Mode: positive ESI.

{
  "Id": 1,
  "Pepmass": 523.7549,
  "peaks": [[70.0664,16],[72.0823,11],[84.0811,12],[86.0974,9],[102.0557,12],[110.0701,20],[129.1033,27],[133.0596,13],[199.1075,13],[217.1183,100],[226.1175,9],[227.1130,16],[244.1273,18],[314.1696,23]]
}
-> Fragments with one fitting formula: 102.0557 C4H8NO2+, 84.0811 C5H10N+. It comes off at 2.5 min.

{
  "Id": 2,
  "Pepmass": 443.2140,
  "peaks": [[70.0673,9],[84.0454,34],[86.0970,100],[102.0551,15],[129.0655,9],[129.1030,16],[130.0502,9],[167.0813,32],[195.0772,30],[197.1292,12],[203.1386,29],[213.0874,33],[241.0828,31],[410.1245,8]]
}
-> Tentative composition C19H31N4O8+. (p = 0.83). It comes off at 2.5 min.
Peak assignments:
84.0454 C4H6NO+
86.0970 C5H12N+
102.0551 C4H8NO2+
129.0655 C5H9N2O2+
129.1030 C6H13N2O+
130.0502 C5H8NO3+
167.0813 C8H11N2O2+
195.0772 C9H11N2O3+
197.1292 C10H17N2O2+
203.1386 C9H19N2O3+
213.0874 C9H13N2O4+
241.0828 C10H13N2O5+

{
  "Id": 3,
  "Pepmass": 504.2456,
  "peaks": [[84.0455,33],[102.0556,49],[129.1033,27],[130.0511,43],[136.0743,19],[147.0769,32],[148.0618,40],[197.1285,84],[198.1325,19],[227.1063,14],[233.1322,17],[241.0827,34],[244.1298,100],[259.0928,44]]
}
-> Tentative composition C24H34N5O7+. The call may need more than this one scan. (p = 0.68). It comes off at 2.5 min.
Peak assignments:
84.0455 C4H6NO+
102.0556 C4H8NO2+
129.1033 C6H13N2O+
130.0511 C5H8NO3+
147.0769 C5H11N2O3+
148.0618 C6H6N5+
197.1285 C10H17N2O2+
227.1063 C15H15O2+
233.1322 C18H17+
241.0827 C10H13N2O5+
244.1298 C10H18N3O4+
259.0928 C10H15N2O6+
Possible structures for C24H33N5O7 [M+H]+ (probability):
NC(=O)CCC(NC(=O)C1CCCN1C(=O)C(Cc1ccc(O)cc1)NC(=O)C1CCCN1)C(=O)O (in silico) (11%)
not listed (89%)

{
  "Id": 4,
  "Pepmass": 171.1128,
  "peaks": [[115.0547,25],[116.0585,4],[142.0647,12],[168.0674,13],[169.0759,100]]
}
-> Tentative composition C8H15N2O2+. May be an in-source fragment. Much of the strong signal is not assigned to this ion. It comes off at 2.5 min.

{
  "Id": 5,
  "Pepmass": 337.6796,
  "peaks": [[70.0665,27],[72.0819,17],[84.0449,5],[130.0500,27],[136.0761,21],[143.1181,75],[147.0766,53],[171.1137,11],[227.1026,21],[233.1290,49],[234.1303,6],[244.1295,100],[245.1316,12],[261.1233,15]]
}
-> Fragments with one fitting formula: 136.0761 C8H10NO+, 130.0500 C5H8NO3+, 84.0449 C4H6NO+. It comes off at 2.5 min.

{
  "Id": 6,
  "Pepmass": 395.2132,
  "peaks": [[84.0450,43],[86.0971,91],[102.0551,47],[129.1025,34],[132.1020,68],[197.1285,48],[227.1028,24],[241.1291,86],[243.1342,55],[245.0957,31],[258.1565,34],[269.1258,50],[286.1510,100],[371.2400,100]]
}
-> Fragments with one fitting formula: 132.1020 C6H14NO2+, 129.1025 C6H13N2O+, 102.0551 C4H8NO2+, 86.0971 C5H12N+, 84.0450 C4H6NO+. It comes off at 2.6 min.

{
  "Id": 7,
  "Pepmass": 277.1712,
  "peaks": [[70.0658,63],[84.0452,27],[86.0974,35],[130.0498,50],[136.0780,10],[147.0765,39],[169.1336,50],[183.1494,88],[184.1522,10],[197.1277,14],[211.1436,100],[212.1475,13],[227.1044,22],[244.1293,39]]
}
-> Fragments with one fitting formula: 169.1336 C9H17N2O+, 84.0452 C4H6NO+, 70.0658 C4H8N+. It comes off at 2.6 min.

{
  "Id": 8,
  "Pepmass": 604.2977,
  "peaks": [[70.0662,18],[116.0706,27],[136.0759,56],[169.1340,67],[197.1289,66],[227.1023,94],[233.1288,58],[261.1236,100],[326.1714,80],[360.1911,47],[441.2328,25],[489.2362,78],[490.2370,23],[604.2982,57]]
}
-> Likely beta-casochemotide-1, CC(C)C(NC(=O)C1CCCN1C(=O)C(N)Cc1ccc(O)cc1)C(=O)NC(CCC(=O)O)C(=O)N1CCCC1C(=O)O or a close isomer (C29H41N5O9, [M+H]+). Likely class: Polypeptides. (p = 0.73). It comes off at 2.6 min.
Peak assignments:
70.0662 C4H8N+
116.0706 C5H10NO2+
136.0759 C8H10NO+
169.1340 C9H17N2O+
197.1289 C10H17N2O2+
227.1023 C10H15N2O4+
233.1288 C13H17N2O2+
261.1236 C14H17N2O3+
326.1714 C15H24N3O5+
360.1911 C16H28N2O7+•
489.2362 C24H33N4O7+
604.2982 precursor
Possible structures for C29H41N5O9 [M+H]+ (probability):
beta-casochemotide-1, CC(C)C(NC(=O)C1CCCN1C(=O)C(N)Cc1ccc(O)cc1)C(=O)NC(CCC(=O)O)C(=O)N1CCCC1C(=O)O (73%)
not listed (27%)

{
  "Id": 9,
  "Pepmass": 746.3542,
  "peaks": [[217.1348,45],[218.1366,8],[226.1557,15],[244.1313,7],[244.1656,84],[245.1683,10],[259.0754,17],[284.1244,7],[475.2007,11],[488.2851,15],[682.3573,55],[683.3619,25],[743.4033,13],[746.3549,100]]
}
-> Ion C35H52N7O9S+, likely [M+H]+ of C35H51N7O9S; structure open. Likely class: Polypeptides. (p = 0.88). It comes off at 2.6 min.
Peak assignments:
217.1348 C13H17N2O+
226.1557 C11H20N3O2+
244.1313 C11H14N7+
244.1656 C11H22N3O3+
284.1244 C12H18N3O5+
682.3573 C34H48N7O8+
746.3549 precursor
Possible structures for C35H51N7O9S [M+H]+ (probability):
CS(=O)CCC(NC(=O)C1CCC(=O)N1)C(=O)N1CCCC1C(=O)NC(Cc1ccccc1)C(=O)N1CCCC1C(=O)NC(CCCCN)C(=O)O (in silico) (12%)
not listed (88%)

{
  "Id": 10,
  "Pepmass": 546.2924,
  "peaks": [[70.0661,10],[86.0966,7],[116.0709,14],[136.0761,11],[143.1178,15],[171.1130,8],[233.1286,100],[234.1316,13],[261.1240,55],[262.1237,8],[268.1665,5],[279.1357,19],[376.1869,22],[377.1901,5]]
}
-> Tentatively CC(N)C(=O)NC(C(=O)N1CCCC1C(=O)NC(Cc1ccc(O)cc1)C(=O)N1CCCC1C(=O)O)C(C)C or a related isomer (C27H39N5O7, [M+H]+). Likely class: Polypeptides. (p = 0.62). It comes off at 2.7 min.
Peak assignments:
70.0661 C4H8N+
86.0966 C5H12N+
116.0709 C5H10NO2+
136.0761 C8H10NO+
143.1178 C7H15N2O+
171.1130 C8H15N2O2+
233.1286 C13H17N2O2+
261.1240 C14H17N2O3+
262.1237 C18H16NO+
268.1665 C13H22N3O3+
376.1869 C19H26N3O5+
Possible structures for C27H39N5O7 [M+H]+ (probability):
CC(N)C(=O)NC(C(=O)N1CCCC1C(=O)NC(Cc1ccc(O)cc1)C(=O)N1CCCC1C(=O)O)C(C)C (62%)
not listed (38%)

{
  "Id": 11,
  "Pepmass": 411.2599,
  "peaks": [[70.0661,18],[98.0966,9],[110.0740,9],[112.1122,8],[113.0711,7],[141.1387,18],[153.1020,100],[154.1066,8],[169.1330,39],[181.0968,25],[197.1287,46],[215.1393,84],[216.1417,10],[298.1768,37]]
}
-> Ion C20H35N4O5+, likely [M+H]+ of C20H34N4O5; structure open. (p = 0.86). It comes off at 2.7 min.
Peak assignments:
70.0661 C4H8N+
98.0966 C6H12N+
112.1122 C7H14N+
113.0711 C5H9N2O+
141.1387 C8H17N2+
153.1020 C8H13N2O+
169.1330 C9H17N2O+
181.0968 C9H13N2O2+
197.1287 C10H17N2O2+
215.1393 C10H19N2O3+
298.1768 C14H24N3O4+

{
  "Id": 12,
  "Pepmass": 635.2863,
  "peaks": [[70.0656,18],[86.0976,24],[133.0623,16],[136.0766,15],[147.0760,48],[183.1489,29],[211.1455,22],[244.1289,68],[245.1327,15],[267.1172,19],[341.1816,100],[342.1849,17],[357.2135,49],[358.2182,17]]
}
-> Tentative composition C29H43N6O8S+. This scan alone may not settle the call. (p = 0.74). It comes off at 2.7 min.
Peak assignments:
70.0656 C4H8N+
136.0766 C8H10NO+
147.0760 C5H11N2O3+
183.1489 C10H19N2O+
211.1455 C11H19N2O2+
244.1289 C10H18N3O4+
357.2135 C16H29N4O5+

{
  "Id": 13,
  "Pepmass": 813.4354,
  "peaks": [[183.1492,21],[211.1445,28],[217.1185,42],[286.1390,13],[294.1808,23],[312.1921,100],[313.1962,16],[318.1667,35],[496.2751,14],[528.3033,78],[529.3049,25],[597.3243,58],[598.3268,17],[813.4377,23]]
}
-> Ion C36H61N8O13+, likely [M+H]+ of C36H60N8O13; structure open. (p = 0.81). It comes off at 2.7 min.
Peak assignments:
183.1492 C10H19N2O+
211.1445 C11H19N2O2+
217.1185 C9H17N2O4+
286.1390 C10H18N6O4+•
312.1921 C15H26N3O4+
813.4377 precursor

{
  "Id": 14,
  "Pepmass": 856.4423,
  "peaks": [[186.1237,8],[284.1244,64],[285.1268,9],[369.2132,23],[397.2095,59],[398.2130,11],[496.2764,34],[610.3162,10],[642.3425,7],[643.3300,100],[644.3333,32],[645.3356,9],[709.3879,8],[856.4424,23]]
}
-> Ion C37H62N9O14+, likely [M+H]+ of C37H61N9O14; structure open. Likely class: Carboxylic acids and derivatives. (p = 0.85). It comes off at 2.7 min.
Peak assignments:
186.1237 C8H16N3O2+
284.1244 C12H18N3O5+
610.3162 C22H44N9O11+
642.3425 C23H48N9O12+
643.3300 C28H47N6O11+
856.4424 precursor
Possible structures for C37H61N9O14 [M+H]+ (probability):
CCC(C)C(NC(=O)C(CCC(=O)O)NC(=O)CNC(=O)C1CCCN1C(=O)C(NC(=O)C(N)CC(N)=O)C(C)C)C(=O)NC(C(=O)NC(CCC(=O)O)C(=O)O)C(C)C (in silico) (7%)
CC(C)CC(NC(=O)C(CCC(=O)O)NC(=O)CNC(=O)C1CCCN1C(=O)C(NC(=O)C(N)CC(N)=O)C(C)C)C(=O)NC(C(=O)NC(CCC(=O)O)C(=O)O)C(C)C (in silico) (4%)
not listed (89%)

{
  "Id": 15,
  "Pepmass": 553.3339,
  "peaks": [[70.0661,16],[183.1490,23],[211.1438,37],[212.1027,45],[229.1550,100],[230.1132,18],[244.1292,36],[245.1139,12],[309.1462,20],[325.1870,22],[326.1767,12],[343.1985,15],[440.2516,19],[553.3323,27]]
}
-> Ion C26H45N6O7+, likely [M+H]+ of C26H44N6O7; structure open. (p = 0.72). It comes off at 2.8 min.
Peak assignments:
70.0661 C4H8N+
183.1490 C10H19N2O+
211.1438 C11H19N2O2+
212.1027 C9H14N3O3+
229.1550 C11H21N2O3+
230.1132 C9H16N3O4+
244.1292 C10H18N3O4+
245.1139 C10H17N2O5+
309.1462 C15H21N2O5+
325.1870 C15H25N4O4+
343.1985 C15H27N4O5+
440.2516 C20H34N5O6+
553.3323 precursor

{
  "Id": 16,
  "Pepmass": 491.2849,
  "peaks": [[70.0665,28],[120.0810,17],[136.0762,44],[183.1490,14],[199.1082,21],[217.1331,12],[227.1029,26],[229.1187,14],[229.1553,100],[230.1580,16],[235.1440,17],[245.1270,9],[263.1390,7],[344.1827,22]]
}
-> Ion C25H39N4O6+, likely [M+H]+ of C25H38N4O6; structure open. (p = 0.79). It comes off at 2.9 min.
Peak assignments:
120.0810 C8H10N+
136.0762 C8H10NO+
183.1490 C10H19N2O+
199.1082 C9H15N2O3+
217.1331 C13H17N2O+
227.1029 C10H15N2O4+
229.1187 C10H17N2O4+
229.1553 C11H21N2O3+
235.1440 C13H19N2O2+
263.1390 C14H19N2O3+
344.1827 C15H26N3O6+
Possible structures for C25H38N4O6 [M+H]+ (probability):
tyrosyl-l-valyl-l-prolyl-l-leucine, CC(C)CC(NC(=O)C1CCCN1C(=O)C(NC(=O)C(N)Cc1ccc(O)cc1)C(C)C)C(=O)O (10%)
not listed (90%)

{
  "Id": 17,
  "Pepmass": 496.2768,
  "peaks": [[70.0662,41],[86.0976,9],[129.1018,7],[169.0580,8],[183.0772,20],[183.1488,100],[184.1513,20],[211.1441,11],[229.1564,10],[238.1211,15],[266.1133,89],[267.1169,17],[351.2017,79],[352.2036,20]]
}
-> Ion C23H38N5O7+, likely [M+H]+ of C23H37N5O7; structure open. (p = 0.79). It comes off at 2.9 min.
Peak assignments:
70.0662 C4H8N+
86.0976 C5H12N+
129.1018 C6H13N2O+
183.0772 C8H11N2O3+
183.1488 C10H19N2O+
211.1441 C11H19N2O2+
266.1133 C12H16N3O4+
Possible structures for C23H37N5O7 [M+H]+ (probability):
CCC(C)C(NC(=O)C1CCCN1C(=O)CNC(=O)C1CCC(=O)N1)C(=O)NC(C(=O)O)C(C)C (in silico) (9%)
CC(C)CC(NC(=O)C1CCCN1C(=O)CNC(=O)C1CCC(=O)N1)C(=O)NC(C(=O)O)C(C)C (in silico) (3%)
not listed (88%)

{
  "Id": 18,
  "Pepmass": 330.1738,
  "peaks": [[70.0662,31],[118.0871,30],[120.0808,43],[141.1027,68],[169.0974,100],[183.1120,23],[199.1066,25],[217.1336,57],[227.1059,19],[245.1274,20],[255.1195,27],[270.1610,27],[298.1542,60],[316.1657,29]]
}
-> Fragments with one fitting formula: 141.1027 C7H13N2O+, 120.0808 C8H10N+, 118.0871 C5H12NO2+. It comes off at 3.0 min.

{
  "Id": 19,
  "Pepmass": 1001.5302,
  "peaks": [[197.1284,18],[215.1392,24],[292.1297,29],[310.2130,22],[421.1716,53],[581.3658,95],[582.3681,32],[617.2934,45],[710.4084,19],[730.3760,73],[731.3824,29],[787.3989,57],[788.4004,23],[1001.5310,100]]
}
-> Ion C47H73N10O14+, likely [M+H]+ of C47H72N10O14; structure open. (p = 0.85). It comes off at 3.0 min.
Peak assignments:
197.1284 C10H17N2O2+
215.1392 C10H19N2O3+
292.1297 C14H18N3O4+
310.2130 C16H28N3O3+
1001.5310 precursor
Possible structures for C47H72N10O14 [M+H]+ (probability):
CC(C)CC(NC(=O)C(NC(=O)C1CCCN1C(=O)C(CCC(=O)O)NC(=O)C(CCC(N)=O)NC(=O)C(N)Cc1ccc(O)cc1)C(C)C)C(=O)NCC(=O)N1CCCC1C(=O)NC(C(=O)O)C(C)C (43%)
not listed (57%)

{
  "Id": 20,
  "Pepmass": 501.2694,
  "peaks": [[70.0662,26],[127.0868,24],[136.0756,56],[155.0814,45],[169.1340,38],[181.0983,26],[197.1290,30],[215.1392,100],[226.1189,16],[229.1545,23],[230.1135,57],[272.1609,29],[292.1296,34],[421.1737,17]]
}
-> Fragments with one fitting formula: 169.1340 C9H17N2O+, 136.0756 C8H10NO+, 127.0868 C6H11N2O+. It comes off at 3.0 min.

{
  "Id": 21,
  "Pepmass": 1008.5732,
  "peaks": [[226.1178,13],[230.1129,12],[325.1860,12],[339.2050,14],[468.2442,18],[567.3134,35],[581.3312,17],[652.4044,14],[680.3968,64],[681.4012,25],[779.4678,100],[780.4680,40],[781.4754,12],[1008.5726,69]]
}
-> Tentatively CCC(C)C(NC(=O)C(CCC(=O)O)NC(=O)C(CC(C)C)NC(=O)C(CCC(N)=O)NC(=O)C1CCCN1C(=O)C(N)C(C)C)C(=O)NC(C(=O)N1CCCC1C(=O)NC(CC(N)=O)C(=O)O)C(C)C or a related isomer (C46H77N11O14, [M+H]+). (p = 0.63). It comes off at 3.0 min.
Peak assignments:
226.1178 C8H14N6O2+•
230.1129 C7H14N6O3+•
339.2050 C17H23N8+
1008.5726 precursor
Possible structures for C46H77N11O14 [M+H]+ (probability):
CCC(C)C(NC(=O)C(CCC(=O)O)NC(=O)C(CC(C)C)NC(=O)C(CCC(N)=O)NC(=O)C1CCCN1C(=O)C(N)C(C)C)C(=O)NC(C(=O)N1CCCC1C(=O)NC(CC(N)=O)C(=O)O)C(C)C (63%)
not listed (37%)

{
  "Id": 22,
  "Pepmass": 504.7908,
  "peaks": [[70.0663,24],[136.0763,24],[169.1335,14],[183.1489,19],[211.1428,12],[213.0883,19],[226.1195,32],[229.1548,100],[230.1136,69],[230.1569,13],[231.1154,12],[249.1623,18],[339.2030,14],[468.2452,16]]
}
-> Fragments with one fitting formula: 136.0763 C8H10NO+. It comes off at 3.0 min.

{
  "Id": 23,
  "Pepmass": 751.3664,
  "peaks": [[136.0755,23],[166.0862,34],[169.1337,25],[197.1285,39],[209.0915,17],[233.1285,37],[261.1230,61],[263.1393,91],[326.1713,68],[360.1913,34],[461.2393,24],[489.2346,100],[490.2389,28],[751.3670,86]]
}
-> Likely CC(C)C(NC(=O)C1CCCN1C(=O)C(N)Cc1ccc(O)cc1)C(=O)NC(CCC(=O)O)C(=O)N1CCCC1C(=O)NC(Cc1ccccc1)C(=O)O or a close isomer (C38H50N6O10, [M+H]+). Likely class: Carboxylic acids and derivatives. (p = 0.78). It comes off at 3.1 min.
Peak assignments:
136.0755 C8H10NO+
166.0862 C9H12NO2+
169.1337 C9H17N2O+
197.1285 C10H17N2O2+
209.0915 C8H11N5O2+•
233.1285 C13H17N2O2+
261.1230 C14H17N2O3+
263.1393 C14H19N2O3+
326.1713 C15H24N3O5+
489.2346 C24H33N4O7+
751.3670 precursor
Possible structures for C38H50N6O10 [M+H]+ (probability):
CC(C)C(NC(=O)C1CCCN1C(=O)C(N)Cc1ccc(O)cc1)C(=O)NC(CCC(=O)O)C(=O)N1CCCC1C(=O)NC(Cc1ccccc1)C(=O)O (78%)
not listed (22%)

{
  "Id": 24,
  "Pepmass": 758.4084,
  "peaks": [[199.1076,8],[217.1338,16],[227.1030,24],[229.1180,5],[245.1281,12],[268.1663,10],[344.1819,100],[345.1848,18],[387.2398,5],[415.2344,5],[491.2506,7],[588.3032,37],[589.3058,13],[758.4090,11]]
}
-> Ion C37H56N7O10+, likely [M+H]+ of C37H55N7O10; structure open. Likely class: Carboxylic acids and derivatives. (p = 0.88). It comes off at 3.1 min.
Peak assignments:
199.1076 C9H15N2O3+
217.1338 C13H17N2O+
227.1030 C10H15N2O4+
229.1180 C10H17N2O4+
268.1663 C13H22N3O3+
344.1819 C15H26N3O6+
491.2506 C24H35N4O7+
588.3032 C29H42N5O8+
758.4090 precursor
Possible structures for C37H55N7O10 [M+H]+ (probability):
CC(NC(=O)C(N)C(C)C)C(=O)N1CCCC1C(=O)NC(Cc1ccccc1)C(=O)N1CCCC1C(=O)NC(CCC(=O)O)C(=O)NC(C(=O)O)C(C)C (in silico) (22%)
not listed (78%)

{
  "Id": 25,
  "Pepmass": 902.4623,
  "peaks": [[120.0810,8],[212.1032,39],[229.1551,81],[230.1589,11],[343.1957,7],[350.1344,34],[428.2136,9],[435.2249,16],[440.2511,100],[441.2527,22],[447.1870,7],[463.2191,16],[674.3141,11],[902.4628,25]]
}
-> Tentatively CCC(C)C(NC(=O)C1CCCN1C(=O)C(CC(N)=O)NC(=O)C1CCCN1C(=O)C(NC(=O)C(CC(=O)O)NC(=O)C(CO)NC(=O)C(N)Cc1ccccc1)C(C)CC)C(=O)O or a related isomer (C42H63N9O13, [M+H]+). Likely class: Peptidomimetics. (p = 0.51). It comes off at 3.1 min.
Peak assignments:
120.0810 C8H10N+
212.1032 C9H14N3O3+
229.1551 C11H21N2O3+
902.4628 precursor
Possible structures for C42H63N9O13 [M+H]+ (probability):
CCC(C)C(NC(=O)C1CCCN1C(=O)C(CC(N)=O)NC(=O)C1CCCN1C(=O)C(NC(=O)C(CC(=O)O)NC(=O)C(CO)NC(=O)C(N)Cc1ccccc1)C(C)CC)C(=O)O (28%)
not listed (72%)

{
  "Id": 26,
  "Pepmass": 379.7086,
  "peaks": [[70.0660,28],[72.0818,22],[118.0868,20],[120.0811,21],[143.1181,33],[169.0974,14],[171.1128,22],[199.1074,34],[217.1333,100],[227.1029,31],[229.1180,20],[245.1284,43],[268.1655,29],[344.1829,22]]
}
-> Fragments with one fitting formula: 169.0974 C8H13N2O2+, 143.1181 C7H15N2O+, 120.0811 C8H10N+, 118.0868 C5H12NO2+. It comes off at 3.1 min.

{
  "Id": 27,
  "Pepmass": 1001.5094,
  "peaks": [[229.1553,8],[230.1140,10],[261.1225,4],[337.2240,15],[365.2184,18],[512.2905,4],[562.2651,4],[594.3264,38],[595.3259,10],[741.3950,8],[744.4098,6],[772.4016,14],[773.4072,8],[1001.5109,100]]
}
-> Tentatively CCC(C)C(NC(=O)C1CCCN1C(=O)CNC(=O)C1CCCN1C(=O)C(Cc1ccccc1)NC(=O)C1CCCN1C(=O)C(N)Cc1ccc(O)cc1)C(=O)N1CCCC1C(=O)NC(CC(N)=O)C(=O)O or a related isomer (C50H68N10O12, [M+H]+). Likely class: Carboxylic acids and derivatives. (p = 0.51). It comes off at 3.1 min.
Peak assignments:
229.1553 C11H21N2O3+
230.1140 C9H16N3O4+
261.1225 C12H15N5O2+•
1001.5109 precursor
Possible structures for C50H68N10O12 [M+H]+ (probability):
CCC(C)C(NC(=O)C1CCCN1C(=O)CNC(=O)C1CCCN1C(=O)C(Cc1ccccc1)NC(=O)C1CCCN1C(=O)C(N)Cc1ccc(O)cc1)C(=O)N1CCCC1C(=O)NC(CC(N)=O)C(=O)O (38%)
not listed (62%)

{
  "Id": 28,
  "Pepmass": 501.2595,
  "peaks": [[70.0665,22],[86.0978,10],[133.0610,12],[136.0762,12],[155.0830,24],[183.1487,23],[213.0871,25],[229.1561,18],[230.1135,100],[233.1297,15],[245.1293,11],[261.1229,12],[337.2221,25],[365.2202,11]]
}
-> Fragments with one fitting formula: 136.0762 C8H10NO+. It comes off at 3.1 min.

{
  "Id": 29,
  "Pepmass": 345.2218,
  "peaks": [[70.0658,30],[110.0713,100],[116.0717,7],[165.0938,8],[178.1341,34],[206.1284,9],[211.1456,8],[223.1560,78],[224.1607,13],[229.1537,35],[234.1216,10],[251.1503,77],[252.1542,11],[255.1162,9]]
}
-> Fragments with one fitting formula: 110.0713 C5H8N3+, 70.0658 C4H8N+. It comes off at 3.1 min.

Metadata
Sample origin: Escherichia coli
MS platform: impact HD
Extract: methanol-water (4:1)
Study: Akkermansia muciniphila BGC cloned vector
Repository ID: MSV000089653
